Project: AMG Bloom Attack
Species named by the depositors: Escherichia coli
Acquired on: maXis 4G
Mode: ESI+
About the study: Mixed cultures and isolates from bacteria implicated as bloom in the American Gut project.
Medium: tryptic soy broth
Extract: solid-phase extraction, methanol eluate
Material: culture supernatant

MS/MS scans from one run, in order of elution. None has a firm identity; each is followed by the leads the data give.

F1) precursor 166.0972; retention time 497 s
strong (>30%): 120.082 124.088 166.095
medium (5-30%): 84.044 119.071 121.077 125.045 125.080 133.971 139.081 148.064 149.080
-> Neutral losses: C2H2O to 124.088. Candidate ion formulas, none certain: C8H12N3O+, score 0.47.

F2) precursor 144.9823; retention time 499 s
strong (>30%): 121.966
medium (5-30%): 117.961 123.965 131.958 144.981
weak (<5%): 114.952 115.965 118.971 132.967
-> Reads as inorganic or metal-containing ion.

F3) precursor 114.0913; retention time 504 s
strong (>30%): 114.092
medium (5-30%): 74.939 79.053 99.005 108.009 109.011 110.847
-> Ion formula probably C6H12NO+.

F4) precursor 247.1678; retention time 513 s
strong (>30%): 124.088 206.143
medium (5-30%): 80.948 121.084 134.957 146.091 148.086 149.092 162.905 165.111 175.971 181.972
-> The ion is C12H19N6+. A better scan would help confirm this.
Peaks: 124.088: C6H10N3+; 148.086: C8H10N3+ (loss of C4H9N3)

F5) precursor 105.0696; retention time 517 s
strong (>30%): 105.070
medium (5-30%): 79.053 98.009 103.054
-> The ion is C8H9+.

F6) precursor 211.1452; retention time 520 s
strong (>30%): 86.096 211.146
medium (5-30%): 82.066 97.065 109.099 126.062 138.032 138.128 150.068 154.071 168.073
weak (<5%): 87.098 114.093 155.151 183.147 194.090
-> Ion formula probably C11H19N2O2+.
Peaks: 82.066: C5H8N+; 86.096: C5H12N+; 97.065: C6H9O+; 114.093: C6H12NO+ (loss of C5H7NO); 138.128: C9H16N+ (loss of C2H3NO2); 183.147: C10H19N2O+ (loss of CO); 211.146: C11H19N2O2+ (precursor)
Possible structures for C11H18N2O2 [M+H]+ (probability): Cyclo(proline-leucine), CC(C)CC1NC(=O)C2CCCN2C1=O: 8%; CCCCC1NC(=O)C2CCCN2C1=O: 5%; none of these: 87%

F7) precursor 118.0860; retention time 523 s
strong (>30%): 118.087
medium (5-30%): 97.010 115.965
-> The ion is C5H12NO2+.

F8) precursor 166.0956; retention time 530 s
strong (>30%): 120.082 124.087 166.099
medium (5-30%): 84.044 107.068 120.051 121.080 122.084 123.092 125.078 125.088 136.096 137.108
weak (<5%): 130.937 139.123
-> Low-mass fragments fit 136.096 C5H14NO3+.

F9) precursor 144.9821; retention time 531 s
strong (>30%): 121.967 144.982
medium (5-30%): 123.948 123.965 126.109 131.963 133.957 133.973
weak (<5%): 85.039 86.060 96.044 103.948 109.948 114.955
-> Reads as inorganic or metal-containing ion.

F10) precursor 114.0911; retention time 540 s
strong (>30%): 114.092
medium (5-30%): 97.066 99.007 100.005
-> Ion formula probably C6H12NO+.

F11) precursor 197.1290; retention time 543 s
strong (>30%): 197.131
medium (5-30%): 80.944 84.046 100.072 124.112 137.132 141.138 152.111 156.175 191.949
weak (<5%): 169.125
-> Ion formula probably C10H17N2O2+. A better scan would help confirm this.

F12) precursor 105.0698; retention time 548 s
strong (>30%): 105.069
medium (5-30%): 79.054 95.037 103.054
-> The ion is C8H9+.

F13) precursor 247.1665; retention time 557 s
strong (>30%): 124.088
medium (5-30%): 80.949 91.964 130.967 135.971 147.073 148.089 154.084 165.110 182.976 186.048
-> Ion formula probably C12H19N6+. A better scan would help confirm this.
Peaks: 124.088: C6H10N3+

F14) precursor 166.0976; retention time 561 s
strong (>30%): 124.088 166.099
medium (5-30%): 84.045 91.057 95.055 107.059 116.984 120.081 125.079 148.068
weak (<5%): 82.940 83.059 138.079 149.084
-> Neutral losses: C2H2O to 124.088. Low-mass fragments fit 120.081 C8H10N+, 84.045 C4H6NO+. Candidate ion formulas, none certain: C8H12N3O+, score 0.22.

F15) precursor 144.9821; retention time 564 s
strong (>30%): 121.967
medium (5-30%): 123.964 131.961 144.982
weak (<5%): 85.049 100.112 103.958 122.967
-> Reads as inorganic or metal-containing ion.
